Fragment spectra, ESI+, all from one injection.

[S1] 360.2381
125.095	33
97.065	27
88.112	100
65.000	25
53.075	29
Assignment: Best ion formula, uncertain: C18H34NO6+. A better scan would help confirm this. The spectrum may be mixed. Retention time: 17.9 min. CE 30.
Annotated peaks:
88.112 C5H14N+
97.065 C6H9O+
125.095 C8H13O+

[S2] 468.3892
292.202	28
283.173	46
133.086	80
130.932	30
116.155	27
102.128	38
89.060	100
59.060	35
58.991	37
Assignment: Best ion formula, uncertain: C24H54NO7+. A better scan would help confirm this. Retention time: 17.9 min. CE 30.

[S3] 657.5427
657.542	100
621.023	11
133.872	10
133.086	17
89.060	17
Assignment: Best ion formula, uncertain: C40H74NaO5+. Retention time: 17.9 min. CE 30.

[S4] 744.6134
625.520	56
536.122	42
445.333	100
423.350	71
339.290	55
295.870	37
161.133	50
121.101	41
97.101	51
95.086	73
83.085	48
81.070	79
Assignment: Best ion formula, uncertain: C46H82NO6+. A better scan would help confirm this. Retention time: 17.9 min. CE 30.
Annotated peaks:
81.070 C6H9+
83.085 C6H11+
95.086 C7H11+
97.101 C7H13+
121.101 C9H13+
161.133 C12H17+
423.350 C29H45NO+•
625.520 C44H67NO+•

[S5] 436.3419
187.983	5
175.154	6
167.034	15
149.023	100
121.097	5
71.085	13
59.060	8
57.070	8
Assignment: Likely formula C26H42O4 ([M+NH4]+, ion C26H46NO4+). Class: Benzene and substituted derivatives. Retention time: 17.9 min. CE 30.
Annotated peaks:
57.070 C4H9+
71.085 C5H11+
149.023 C8H5O3+
167.034 C8H7O4+
Possible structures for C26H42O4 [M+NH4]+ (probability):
Dinonyl phthalate, CCCCCCCCCOC(=O)c1ccccc1C(=O)OCCCCCCCCC, p=0.11
Octyl decyl phthalate, CCCCCCCCCCOC(=O)c1ccccc1C(=O)OCCCCCCCC, p=0.05
1-O-heptyl 2-O-undecyl benzene-1,2-dicarboxylate, CCCCCCCCCCCOC(=O)c1ccccc1C(=O)OCCCCCCC, p=0.04
bis(2-ethylheptyl) benzene-1,2-dicarboxylate, CCCCCC(CC)COC(=O)c1ccccc1C(=O)OCC(CC)CCCCC, p=0.03
other, p=0.77

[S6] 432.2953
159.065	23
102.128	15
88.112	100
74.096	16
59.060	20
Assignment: Best ion formula, uncertain: C22H42NO7+. The spectrum may be mixed. Retention time: 17.9 min. CE 30.
Annotated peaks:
74.096 C4H12N+
88.112 C5H14N+
102.128 C6H16N+
159.065 C7H11O4+
Possible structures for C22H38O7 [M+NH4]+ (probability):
Ascorbyl palmitate, CCCCCCCCCCCCCCCC(=O)OCC(O)C1OC(=O)C(O)=C1O, p=0.14
other, p=0.86

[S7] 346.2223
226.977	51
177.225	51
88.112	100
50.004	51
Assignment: The ion is C17H32NO6+. A better scan would help confirm this. Much of the strong signal is not assigned to this ion. Retention time: 17.9 min. CE 30.

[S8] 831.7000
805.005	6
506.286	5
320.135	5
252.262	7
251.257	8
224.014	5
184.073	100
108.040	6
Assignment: A weak lead: PC O-40:1, C48H96NO7P, [M+H]+. What was isolated is the M+1 isotope of that ion. Retention time: 17.9 min. CE 30.

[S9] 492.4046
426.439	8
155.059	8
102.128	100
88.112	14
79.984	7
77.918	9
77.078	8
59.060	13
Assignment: Best ion formula, uncertain: C30H54NO4+. The spectrum may be mixed. Retention time: 17.9 min. CE 30.
Annotated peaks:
88.112 C5H14N+
102.128 C6H16N+

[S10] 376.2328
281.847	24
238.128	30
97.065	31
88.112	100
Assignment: Best ion formula, uncertain: C18H34NO7+. Retention time: 17.9 min. CE 30.
Annotated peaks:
88.112 C5H14N+
97.065 C6H9O+
238.128 C9H20NO6+ (loss of C9H14O)

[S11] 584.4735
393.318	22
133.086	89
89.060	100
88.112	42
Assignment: Best ion formula, uncertain: C30H66NO9+. Retention time: 17.9 min. CE 30.
Annotated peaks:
89.060 C4H9O2+
133.086 C6H13O3+

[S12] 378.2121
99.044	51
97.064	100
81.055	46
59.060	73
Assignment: The ion is C17H32NO8+. A better scan would help confirm this. Retention time: 17.9 min. CE 30.
Annotated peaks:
97.064 C6H9O+
99.044 C5H7O2+

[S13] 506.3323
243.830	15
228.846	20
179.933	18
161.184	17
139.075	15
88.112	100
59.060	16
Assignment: Low-mass fragments fit 139.075 C8H11O2+, 88.112 C5H14N+, 59.060 C2H7N2+. Retention time: 17.9 min. CE 30.

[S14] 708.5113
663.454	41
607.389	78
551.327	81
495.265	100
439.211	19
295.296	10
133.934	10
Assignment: Formula candidates: C44H71NO4P+, score 0.33. The spectrum may be mixed. Retention time: 17.9 min. CE 30.

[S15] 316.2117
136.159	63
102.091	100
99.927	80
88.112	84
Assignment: Best ion formula, uncertain: C16H30NO5+. The spectrum may be mixed. Retention time: 17.9 min. CE 30.
Annotated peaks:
88.112 C5H14N+
102.091 C5H12NO+

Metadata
Species: Caenorhabditis elegans
MS platform: Thermo Orbitrap ID-X Tribrid
Time: day 1 adult
Medium: NGM plates with OP50, 51 mM NaCl
Method: positive mode lipidomics, C18
Genotype: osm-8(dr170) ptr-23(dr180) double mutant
Material: whole worms (day 1 adults)
Sample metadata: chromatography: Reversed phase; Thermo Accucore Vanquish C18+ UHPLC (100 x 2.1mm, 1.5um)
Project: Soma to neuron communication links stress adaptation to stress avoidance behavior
